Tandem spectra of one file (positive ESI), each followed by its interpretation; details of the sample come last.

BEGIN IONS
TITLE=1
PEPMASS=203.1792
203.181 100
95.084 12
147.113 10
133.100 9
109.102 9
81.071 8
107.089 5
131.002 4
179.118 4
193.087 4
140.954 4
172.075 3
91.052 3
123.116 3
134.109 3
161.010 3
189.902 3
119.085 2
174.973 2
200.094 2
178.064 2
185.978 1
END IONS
By mass alone: 119.085 C9H11+, 109.102 C8H13+, 81.071 C6H9+. It comes off at 7.8 min.

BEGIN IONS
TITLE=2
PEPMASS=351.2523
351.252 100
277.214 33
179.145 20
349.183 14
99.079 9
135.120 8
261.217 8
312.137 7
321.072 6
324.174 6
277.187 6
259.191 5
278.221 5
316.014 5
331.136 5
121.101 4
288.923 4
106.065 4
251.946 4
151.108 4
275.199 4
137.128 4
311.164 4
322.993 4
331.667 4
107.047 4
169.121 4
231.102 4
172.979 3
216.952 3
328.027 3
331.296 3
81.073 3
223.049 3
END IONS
Best ion formula, uncertain: C21H35O4+. It comes off at 6.8 min.

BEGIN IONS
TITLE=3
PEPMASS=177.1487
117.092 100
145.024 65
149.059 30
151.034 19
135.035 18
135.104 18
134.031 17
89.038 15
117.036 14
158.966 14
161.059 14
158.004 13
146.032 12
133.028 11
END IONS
By mass alone: 117.092 C6H13O2+. It comes off at 2.8 min.

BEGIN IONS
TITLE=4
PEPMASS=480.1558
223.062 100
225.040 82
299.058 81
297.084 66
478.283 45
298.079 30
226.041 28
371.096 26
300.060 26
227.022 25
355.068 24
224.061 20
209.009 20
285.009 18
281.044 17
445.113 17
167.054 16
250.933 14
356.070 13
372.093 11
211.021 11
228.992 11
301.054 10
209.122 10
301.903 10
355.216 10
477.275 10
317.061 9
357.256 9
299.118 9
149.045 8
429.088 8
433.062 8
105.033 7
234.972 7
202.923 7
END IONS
Best ion formula, uncertain: C23H25F3N3O3S+. This ion alone may not settle the call. Estimated probability 0.73. It comes off at 9.2 min.
Peak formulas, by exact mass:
- 371.096 C20H14F3N2O2+
- 355.068 C16H14F3N2O2S+
- 225.040 C8H11F2O3S+
- 209.009 C7H7F2O3S+

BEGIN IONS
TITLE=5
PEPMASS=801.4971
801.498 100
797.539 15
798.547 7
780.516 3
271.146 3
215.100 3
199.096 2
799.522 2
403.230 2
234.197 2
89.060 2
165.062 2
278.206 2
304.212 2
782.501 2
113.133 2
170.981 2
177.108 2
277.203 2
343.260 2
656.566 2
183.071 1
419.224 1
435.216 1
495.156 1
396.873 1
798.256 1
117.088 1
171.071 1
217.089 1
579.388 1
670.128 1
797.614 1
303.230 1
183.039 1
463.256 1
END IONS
Best ion formula, uncertain: C40H74NaO14+. This ion alone may not settle the call. It comes off at 8.5 min.

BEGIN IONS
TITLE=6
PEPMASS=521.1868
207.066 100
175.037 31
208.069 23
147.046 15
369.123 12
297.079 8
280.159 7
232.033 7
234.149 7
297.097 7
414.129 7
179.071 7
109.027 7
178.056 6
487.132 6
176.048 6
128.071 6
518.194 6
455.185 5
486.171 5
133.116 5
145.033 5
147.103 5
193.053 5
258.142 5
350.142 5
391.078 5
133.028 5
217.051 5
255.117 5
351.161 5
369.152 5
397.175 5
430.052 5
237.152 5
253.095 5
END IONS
Best ion formula, uncertain: C22H33O14+. Estimated probability 0.84. It comes off at 1.8 min.
Peak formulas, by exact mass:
- 369.152 C18H25O8+
- 351.161 C15H27O9+
- 297.097 C14H17O7+
- 297.079 C10H17O10+
- 255.117 C20H15+
- 217.051 C12H9O4+
- 207.066 C11H11O4+
- 179.071 C10H11O3+
- 175.037 C10H7O3+
- 133.028 C8H5O2+
- 109.027 C6H5O2+

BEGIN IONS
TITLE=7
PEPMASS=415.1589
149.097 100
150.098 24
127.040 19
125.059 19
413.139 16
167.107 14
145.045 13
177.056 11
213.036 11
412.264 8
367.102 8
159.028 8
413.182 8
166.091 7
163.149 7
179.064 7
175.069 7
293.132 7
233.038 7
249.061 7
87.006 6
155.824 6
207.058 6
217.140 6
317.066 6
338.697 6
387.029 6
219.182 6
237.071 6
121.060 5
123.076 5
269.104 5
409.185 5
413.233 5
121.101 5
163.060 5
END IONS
By mass alone: 163.149 C12H19+, 121.101 C9H13+, 87.006 C3H3O3+. It comes off at 2.1 min.

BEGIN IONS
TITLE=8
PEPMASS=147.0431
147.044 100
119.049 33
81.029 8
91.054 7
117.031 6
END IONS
Ion formula C9H7O2+; adduct and structure open. This scan alone may not settle the call. Estimated probability 0.96. It comes off at 1.5 min.
Peak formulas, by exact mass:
- 147.044 C9H7O2+ precursor
- 119.049 C8H7O+
- 91.054 C7H7+

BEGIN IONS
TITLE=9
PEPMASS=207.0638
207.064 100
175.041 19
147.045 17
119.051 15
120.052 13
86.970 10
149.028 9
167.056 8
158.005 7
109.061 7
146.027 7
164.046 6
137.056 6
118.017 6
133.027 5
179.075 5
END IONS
Ion formula C11H11O4+; adduct and structure open. May be an in-source fragment. It comes off at 3.0 min.

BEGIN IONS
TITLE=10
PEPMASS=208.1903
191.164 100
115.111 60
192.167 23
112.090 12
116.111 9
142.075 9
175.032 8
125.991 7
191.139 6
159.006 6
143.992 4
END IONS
Ion C10H26NO3+, likely [M+NH4]+ of C10H22O3; structure open. Likely class: Organooxygen compounds. This scan alone may not settle the call. Estimated probability 0.81. It comes off at 3.8 min.
Chance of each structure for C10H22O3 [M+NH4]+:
- 1-(1-butoxypropan-2-yloxy)propan-2-ol, CCCCOCC(C)OCC(C)O 0.12
- other 0.88
Peak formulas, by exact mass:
- 191.164 C10H23O3+
- 115.111 C7H15O+

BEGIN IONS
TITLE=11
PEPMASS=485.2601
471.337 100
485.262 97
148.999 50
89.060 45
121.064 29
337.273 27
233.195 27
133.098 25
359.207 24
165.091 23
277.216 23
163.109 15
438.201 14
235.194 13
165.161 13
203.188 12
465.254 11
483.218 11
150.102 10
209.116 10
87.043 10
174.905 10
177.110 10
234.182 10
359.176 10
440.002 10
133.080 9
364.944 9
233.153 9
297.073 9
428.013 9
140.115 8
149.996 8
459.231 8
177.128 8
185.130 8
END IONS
Ion C23H43NaO7P+, likely [M+Na]+ of C23H43O7P; structure open. Likely class: Glycerophospholipids. This ion alone may not settle the call. Estimated probability 0.81. It comes off at 8.0 min.
Peak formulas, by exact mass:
- 485.262 C23H43NaO7P+ precursor
- 277.216 C18H29O2+
- 177.128 C12H17O+
- 177.110 C8H17O4+
- 165.091 C10H13O2+
- 163.109 C9H16NaO+
- 121.064 C8H9O+
- 89.060 C4H9O2+
- 87.043 C4H7O2+

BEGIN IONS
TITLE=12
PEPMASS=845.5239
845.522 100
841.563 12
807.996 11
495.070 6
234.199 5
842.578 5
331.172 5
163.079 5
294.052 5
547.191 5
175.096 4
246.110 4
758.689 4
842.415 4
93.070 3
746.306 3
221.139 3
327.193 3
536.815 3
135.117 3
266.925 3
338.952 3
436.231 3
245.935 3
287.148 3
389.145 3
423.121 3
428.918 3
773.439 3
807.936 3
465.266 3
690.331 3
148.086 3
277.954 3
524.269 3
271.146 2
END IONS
Best ion formula, uncertain: C42H78NaO15+. This ion alone may not settle the call. It comes off at 7.9 min.

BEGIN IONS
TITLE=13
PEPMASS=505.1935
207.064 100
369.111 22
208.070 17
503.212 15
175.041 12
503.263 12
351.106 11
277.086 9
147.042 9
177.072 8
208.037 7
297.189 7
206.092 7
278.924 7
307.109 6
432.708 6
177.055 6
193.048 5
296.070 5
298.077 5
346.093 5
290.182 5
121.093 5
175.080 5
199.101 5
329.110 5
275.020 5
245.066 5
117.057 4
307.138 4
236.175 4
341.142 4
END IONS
Best ion formula, uncertain: C22H33O13+. This scan alone may not settle the call. Estimated probability 0.80. It comes off at 2.0 min.
Chance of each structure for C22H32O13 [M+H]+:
- COc1cc(C=CC(=O)OCC2OC(OCC(C)(O)C(O)CO)C(O)C(O)C2O)cc(OC)c1O 0.11
- COc1cc(C=CC(=O)OCC2OC(OCC(O)C(C)(O)CO)C(O)C(O)C2O)cc(OC)c1O 0.08
- other 0.81
Peak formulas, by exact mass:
- 341.142 C13H25O10+
- 307.138 C13H23O8+
- 277.086 C18H13O3+
- 275.020 C13H7O7+
- 245.066 C10H13O7+
- 207.064 C11H11O4+
- 193.048 C10H9O4+
- 177.055 C10H9O3+
- 147.042 C9H7O2+

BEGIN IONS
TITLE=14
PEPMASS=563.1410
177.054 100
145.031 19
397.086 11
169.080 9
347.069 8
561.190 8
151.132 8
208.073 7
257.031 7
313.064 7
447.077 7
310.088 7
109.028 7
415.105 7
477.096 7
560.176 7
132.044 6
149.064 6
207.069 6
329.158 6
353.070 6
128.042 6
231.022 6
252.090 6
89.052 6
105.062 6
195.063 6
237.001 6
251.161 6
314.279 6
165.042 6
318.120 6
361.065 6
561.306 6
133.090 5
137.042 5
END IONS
Best ion formula, uncertain: C26H27O14+. This scan alone may not settle the call. Estimated probability 0.80. It comes off at 2.4 min.
Chance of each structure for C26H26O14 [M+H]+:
- COc1cc(C=CC(=O)OC(C(=O)O)C(O)C(OC(=O)C=Cc2ccc(O)c(OC)c2)C(O)C(=O)O)ccc1O 0.19
- COc1cc(C=CC(=O)OC(C(=O)O)C(O)C(O)C(OC(=O)C=Cc2ccc(O)c(OC)c2)C(=O)O)ccc1O (in silico) 0.06
- other 0.75
Peak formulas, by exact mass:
- 447.077 C17H19O14+
- 353.070 C12H17O12+
- 195.063 C10H11O4+
- 177.054 C10H9O3+
- 109.028 C6H5O2+

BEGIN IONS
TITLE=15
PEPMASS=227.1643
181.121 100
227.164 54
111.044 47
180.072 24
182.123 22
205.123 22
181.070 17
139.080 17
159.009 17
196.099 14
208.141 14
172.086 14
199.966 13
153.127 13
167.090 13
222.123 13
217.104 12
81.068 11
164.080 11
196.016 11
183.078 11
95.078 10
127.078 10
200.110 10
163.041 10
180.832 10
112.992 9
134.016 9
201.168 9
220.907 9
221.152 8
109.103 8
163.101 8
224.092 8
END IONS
Best ion formula, uncertain: C13H23O3+. Some main peaks are unassigned, so the spectrum may be mixed. It comes off at 6.8 min.

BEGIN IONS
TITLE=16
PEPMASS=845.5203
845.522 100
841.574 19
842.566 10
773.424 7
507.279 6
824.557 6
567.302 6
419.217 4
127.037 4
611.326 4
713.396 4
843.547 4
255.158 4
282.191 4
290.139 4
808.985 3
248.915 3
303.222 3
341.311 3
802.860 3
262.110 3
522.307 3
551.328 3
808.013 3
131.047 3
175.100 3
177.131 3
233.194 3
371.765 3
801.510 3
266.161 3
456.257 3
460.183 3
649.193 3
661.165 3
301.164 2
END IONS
Best ion formula, uncertain: C42H78NaO15+. This ion alone may not settle the call. It comes off at 10.3 min.

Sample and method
Organism or sample type: Citrus sinensis
Acquired on: maXis 4G
Study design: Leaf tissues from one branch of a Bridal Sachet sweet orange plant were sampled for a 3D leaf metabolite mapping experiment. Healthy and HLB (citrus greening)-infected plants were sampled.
Material: leaf
Extract: ethanol (100%)
Dataset: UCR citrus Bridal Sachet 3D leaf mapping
